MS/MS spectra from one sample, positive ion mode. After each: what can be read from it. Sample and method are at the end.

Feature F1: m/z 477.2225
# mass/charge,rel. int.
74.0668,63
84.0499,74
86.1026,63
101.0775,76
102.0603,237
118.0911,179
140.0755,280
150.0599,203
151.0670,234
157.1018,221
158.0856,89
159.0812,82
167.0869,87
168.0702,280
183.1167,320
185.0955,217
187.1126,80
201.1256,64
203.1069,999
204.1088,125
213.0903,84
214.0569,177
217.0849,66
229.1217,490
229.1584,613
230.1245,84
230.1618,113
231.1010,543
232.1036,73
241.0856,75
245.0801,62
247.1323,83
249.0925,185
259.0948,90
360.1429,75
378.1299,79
Reads as calcium adduct ion (CaC15H39N3O11+). Estimated probability 0.55. RT 70 s.

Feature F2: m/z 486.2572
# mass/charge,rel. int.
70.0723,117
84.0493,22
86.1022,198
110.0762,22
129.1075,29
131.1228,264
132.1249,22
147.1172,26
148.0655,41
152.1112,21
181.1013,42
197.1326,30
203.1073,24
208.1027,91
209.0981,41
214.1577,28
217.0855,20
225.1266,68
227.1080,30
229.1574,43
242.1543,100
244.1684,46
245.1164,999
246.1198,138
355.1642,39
Ion formula probably C21H36N5O8+. Estimated probability 0.54. RT 71 s.
Peak formulas, by exact mass: 245.1164: C15H17O3+; 242.1543: C16H20NO+; 225.1266: C16H17O+; 209.0981: C15H13O+; 208.1027: C5H14N5O4+; 181.1013: C14H13+

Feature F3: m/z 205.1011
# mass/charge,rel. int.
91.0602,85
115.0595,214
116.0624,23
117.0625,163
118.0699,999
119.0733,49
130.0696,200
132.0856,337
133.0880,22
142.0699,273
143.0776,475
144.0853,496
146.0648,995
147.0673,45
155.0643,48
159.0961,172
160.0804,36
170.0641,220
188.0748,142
Losses from the precursor: NH3 to 188.0748, H2O + NH3 to 170.0641, CH2O2 to 159.0961, C2H5NO2 to 130.0696. Ranked ion formulas (unconfirmed): C8H17N2O2S+ 0.89. If right, neutral C8H16N2O2S, [M+H]+. If C8H17N2O2S+: fragment formulas: 188.0748 C8H14NO2S+, 170.0641 C8H12NOS+, 159.0961 C7H15N2S+, 155.0643 C7H11N2S+, 146.0648 C6H12NOS+, 144.0853 C7H14NS+, 142.0699 C7H12NS+, 132.0856 C6H14NS+, 130.0696 C6H12NS+, 118.0699 C5H12NS+. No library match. RT 71 s.

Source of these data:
Organism or sample type: Staphylococcus aureus
Mass spectrometer: maXis
Preparation in this study: Untargeted reversed-phase C18 HRLC-MS/MS on a maXis instrument.
Medium: RPMI
Method: RP-C18 untargeted LC-MS/MS, maXis
Data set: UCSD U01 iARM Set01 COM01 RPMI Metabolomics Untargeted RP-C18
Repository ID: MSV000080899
